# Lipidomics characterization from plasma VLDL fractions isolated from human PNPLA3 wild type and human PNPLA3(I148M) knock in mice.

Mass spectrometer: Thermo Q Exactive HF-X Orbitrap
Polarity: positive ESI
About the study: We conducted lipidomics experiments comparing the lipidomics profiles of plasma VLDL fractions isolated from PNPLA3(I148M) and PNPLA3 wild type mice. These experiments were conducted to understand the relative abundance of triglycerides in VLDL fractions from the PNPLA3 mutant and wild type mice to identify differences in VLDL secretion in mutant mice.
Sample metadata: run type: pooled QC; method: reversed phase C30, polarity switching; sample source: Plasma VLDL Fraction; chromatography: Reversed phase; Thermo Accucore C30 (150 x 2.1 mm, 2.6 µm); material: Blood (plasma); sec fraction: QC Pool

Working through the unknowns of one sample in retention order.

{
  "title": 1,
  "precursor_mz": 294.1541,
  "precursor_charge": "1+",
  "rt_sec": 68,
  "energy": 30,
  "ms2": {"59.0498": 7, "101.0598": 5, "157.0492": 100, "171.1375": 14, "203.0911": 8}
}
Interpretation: [M+NH4]+ of C12H20O7, probably Triethyl citrate, CCOC(=O)CC(O)(CC(=O)OCC)C(=O)OCC.
Fragment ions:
  m/z 59.0498 C3H7O+
  m/z 101.0598 C5H9O2+ loss of C7H15NO5
  m/z 157.0492 C7H9O4+ loss of C5H15NO3
  m/z 171.1375 C10H19O2+ loss of C2H5NO5
  m/z 203.0911 C9H15O5+ loss of C3H9NO2
Chance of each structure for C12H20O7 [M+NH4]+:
  Triethyl citrate, CCOC(=O)CC(O)(CC(=O)OCC)C(=O)OCC: 0.85
  not listed: 0.15

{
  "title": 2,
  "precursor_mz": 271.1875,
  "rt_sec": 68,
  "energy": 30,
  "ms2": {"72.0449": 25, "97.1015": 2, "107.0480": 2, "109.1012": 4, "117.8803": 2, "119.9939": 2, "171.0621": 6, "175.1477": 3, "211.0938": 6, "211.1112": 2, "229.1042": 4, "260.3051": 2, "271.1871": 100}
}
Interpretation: Composition C13H28NaO4+; not identified further. This ion alone may not settle the call. The spectrum may be mixed.

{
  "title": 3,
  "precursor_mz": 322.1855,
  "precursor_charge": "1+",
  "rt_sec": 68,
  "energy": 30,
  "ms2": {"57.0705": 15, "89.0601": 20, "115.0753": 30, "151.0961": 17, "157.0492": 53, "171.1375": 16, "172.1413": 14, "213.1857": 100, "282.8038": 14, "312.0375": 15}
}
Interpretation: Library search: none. No confident formula. Fragments with one fitting formula: 115.0753 C6H11O2+, 89.0601 C4H9O2+. Often a marker: 89.0601 (polyethylene glycol unit); isomers are possible.

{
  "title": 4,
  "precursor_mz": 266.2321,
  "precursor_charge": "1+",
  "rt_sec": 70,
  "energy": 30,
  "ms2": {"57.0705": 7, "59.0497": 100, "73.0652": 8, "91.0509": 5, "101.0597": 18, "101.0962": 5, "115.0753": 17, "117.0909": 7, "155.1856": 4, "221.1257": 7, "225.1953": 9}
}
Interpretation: Ion formula probably C13H32NO4+. The spectrum may be mixed.
Fragment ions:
  m/z 57.0705 C4H9+
  m/z 59.0497 C3H7O+
  m/z 73.0652 C4H9O+ loss of C9H23NO3
  m/z 101.0597 C5H9O2+ loss of C8H23NO2
  m/z 101.0962 C6H13O+ loss of C7H19NO3
  m/z 115.0753 C6H11O2+ loss of C7H21NO2
  m/z 117.0909 C6H13O2+ loss of C7H19NO2

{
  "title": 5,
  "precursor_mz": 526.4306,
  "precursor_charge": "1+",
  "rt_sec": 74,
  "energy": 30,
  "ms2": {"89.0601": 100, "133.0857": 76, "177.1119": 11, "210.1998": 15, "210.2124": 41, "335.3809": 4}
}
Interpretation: Ion formula probably C27H60NO8+. This spectrum alone may not be enough to confirm it.
Chance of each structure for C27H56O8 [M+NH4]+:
  CCCCCCCCCCCCCOCCOCCOCCOCCOCCOCCOCCO: 0.13
  CC(C)CCCCCCCCCCOCCOCCOCCOCCOCCOCCOCCO: 0.10
  not listed: 0.77

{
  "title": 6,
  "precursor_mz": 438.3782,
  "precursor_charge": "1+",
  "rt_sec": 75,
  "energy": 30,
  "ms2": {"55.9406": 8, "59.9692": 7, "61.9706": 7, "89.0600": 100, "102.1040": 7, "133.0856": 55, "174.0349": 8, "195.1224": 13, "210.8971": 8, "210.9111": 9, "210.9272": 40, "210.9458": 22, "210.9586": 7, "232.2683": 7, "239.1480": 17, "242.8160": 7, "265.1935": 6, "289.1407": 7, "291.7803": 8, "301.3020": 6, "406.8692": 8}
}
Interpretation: Likely formula C23H48O6 ([M+NH4]+, ion C23H52NO6+). A better scan would help confirm this.
Fragment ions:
  m/z 195.1224 C8H19O5+
Chance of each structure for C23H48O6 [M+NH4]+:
  2-[2-[2-[2-(2-tridecoxyethoxy)ethoxy]ethoxy]ethoxy]ethanol, CCCCCCCCCCCCCOCCOCCOCCOCCOCCO: 0.10
  CCCCCCCCCCCC(C)OCCOCCOCCOCCOCCO (in silico): 0.06
  CCCCCCCC(CCCCC)OCCOCCOCCOCCOCCO: 0.03
  not listed: 0.81

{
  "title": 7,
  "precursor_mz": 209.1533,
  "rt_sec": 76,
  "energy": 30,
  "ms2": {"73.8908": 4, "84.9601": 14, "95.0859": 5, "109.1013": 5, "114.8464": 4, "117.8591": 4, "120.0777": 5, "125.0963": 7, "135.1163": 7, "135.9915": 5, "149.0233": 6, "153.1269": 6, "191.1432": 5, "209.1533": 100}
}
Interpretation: Ion formula probably C13H21O2+.

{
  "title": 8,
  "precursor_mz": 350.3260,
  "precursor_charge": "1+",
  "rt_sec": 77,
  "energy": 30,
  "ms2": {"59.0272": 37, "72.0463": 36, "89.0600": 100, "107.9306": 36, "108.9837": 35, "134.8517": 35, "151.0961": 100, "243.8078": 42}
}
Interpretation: [M+NH4]+ of C19H40O4; a weak lead is 2-[2-(2-tridecoxyethoxy)ethoxy]ethanol, CCCCCCCCCCCCCOCCOCCOCCO or something close to it. Much of the strong signal is not assigned to this ion.

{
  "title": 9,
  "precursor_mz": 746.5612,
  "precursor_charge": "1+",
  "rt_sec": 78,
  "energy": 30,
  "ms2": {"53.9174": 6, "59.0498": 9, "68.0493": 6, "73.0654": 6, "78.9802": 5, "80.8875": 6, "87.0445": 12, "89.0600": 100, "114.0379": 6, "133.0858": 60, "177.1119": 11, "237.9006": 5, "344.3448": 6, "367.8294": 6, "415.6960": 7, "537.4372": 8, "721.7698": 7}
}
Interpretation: [M+NH4]+ of C37H76O13; a weak lead is CCCCCCCCCCCCCOCCOCCOCCOCCOCCOCCOCCOCCOCCOCCOCCOCCO or something close to it.
Fragment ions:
  m/z 59.0498 C3H7O+
  m/z 73.0654 C4H9O+
  m/z 87.0445 C4H7O2+
  m/z 89.0600 C4H9O2+
  m/z 133.0858 C6H13O3+
  m/z 177.1119 C8H17O4+
  m/z 537.4372 C29H61O8+
Chance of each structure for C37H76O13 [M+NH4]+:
  CCCCCCCCCCCCCOCCOCCOCCOCCOCCOCCOCCOCCOCCOCCOCCOCCO: 0.39
  CC(C)CCCCCCCCCCOCCOCCOCCOCCOCCOCCOCCOCCOCCOCCOCCOCCO: 0.04
  not listed: 0.57

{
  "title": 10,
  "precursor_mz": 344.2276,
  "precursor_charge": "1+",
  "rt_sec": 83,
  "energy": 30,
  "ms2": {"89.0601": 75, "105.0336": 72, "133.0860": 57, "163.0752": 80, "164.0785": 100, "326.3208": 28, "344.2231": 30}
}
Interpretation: Composition C14H34NO8+; not identified further. The spectrum may be mixed.
Fragment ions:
  m/z 89.0601 C4H9O2+
  m/z 105.0336 C7H5O+
  m/z 133.0860 C6H13O3+
  m/z 163.0752 C10H11O2+ loss of C4H23NO6

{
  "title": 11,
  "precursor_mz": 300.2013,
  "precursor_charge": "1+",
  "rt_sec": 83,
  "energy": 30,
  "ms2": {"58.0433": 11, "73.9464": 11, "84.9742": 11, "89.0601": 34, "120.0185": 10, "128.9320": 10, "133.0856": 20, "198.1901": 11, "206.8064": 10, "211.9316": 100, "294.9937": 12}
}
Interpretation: Ion formula probably C12H30NO7+. This ion alone may not settle the call. Much of the strong signal is not assigned to this ion.

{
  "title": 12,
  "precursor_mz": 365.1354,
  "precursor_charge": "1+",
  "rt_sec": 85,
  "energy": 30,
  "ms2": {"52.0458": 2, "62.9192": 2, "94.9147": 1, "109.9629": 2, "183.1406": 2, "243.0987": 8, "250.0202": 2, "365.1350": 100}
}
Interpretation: Ion formula probably C20H22NaO5+. This ion alone may not settle the call.

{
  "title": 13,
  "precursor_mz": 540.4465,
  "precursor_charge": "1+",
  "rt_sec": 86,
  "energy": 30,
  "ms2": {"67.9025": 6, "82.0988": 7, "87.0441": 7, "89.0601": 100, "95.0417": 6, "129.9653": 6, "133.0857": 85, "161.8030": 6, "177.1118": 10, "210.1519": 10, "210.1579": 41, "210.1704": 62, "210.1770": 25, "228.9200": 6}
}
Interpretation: Ion formula probably C28H62NO8+. This spectrum alone may not be enough to confirm it.
Fragment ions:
  m/z 87.0441 C4H7O2+
Chance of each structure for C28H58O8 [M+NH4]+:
  Poly THF n7, OCCCCOCCCCOCCCCOCCCCOCCCCOCCCCOCCCCO: 0.16
  not listed: 0.84

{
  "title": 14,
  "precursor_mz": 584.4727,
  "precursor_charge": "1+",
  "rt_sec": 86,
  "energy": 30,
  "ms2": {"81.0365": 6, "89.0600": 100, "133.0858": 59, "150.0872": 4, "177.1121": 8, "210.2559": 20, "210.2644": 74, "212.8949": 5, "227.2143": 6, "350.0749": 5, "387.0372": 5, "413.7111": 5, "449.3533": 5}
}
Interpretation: Likely formula C30H62O9 ([M+NH4]+, ion C30H66NO9+).
Fragment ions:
  m/z 89.0600 C4H9O2+
  m/z 133.0858 C6H13O3+
  m/z 177.1121 C8H17O4+
Chance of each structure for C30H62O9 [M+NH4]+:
  CCCCCCCCCCCCCCOCCOCCOCCOCCOCCOCCOCCOCCO: 0.38
  CCCCCCCOCCOCCOCCOCCOCCOCCOCCOCCOCCCCCCC: 0.07
  CCCCCCCCOCCOCCOCCOCCOCCOCCOCCOCCOCCCCCC: 0.07
  not listed: 0.48

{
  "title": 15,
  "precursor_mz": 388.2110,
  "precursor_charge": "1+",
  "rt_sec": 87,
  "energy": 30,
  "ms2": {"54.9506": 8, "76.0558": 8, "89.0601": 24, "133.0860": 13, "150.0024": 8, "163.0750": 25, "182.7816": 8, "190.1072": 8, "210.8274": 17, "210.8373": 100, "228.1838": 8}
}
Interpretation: Ion formula probably C22H30NO5+. This spectrum alone may not be enough to confirm it. Much of the strong signal is not assigned to this ion.

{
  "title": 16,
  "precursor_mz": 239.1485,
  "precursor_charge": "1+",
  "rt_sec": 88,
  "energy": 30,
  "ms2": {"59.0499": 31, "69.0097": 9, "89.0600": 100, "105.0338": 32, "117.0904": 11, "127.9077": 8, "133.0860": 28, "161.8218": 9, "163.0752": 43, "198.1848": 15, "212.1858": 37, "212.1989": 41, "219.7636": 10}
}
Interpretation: [M+H]+ of C10H22O6; a weak lead is pentaethylene glycol, OCCOCCOCCOCCOCCO or something close to it. A better scan would help confirm this.
Fragment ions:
  m/z 59.0499 C3H7O+ loss of C7H16O5
  m/z 89.0600 C4H9O2+ loss of C6H14O4
  m/z 105.0338 C7H5O+ loss of C3H18O5
  m/z 117.0904 C6H13O2+ loss of C4H10O4
  m/z 133.0860 C6H13O3+ loss of C4H10O3
Chance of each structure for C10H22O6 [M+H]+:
  pentaethylene glycol, OCCOCCOCCOCCOCCO: 0.43
  not listed: 0.57
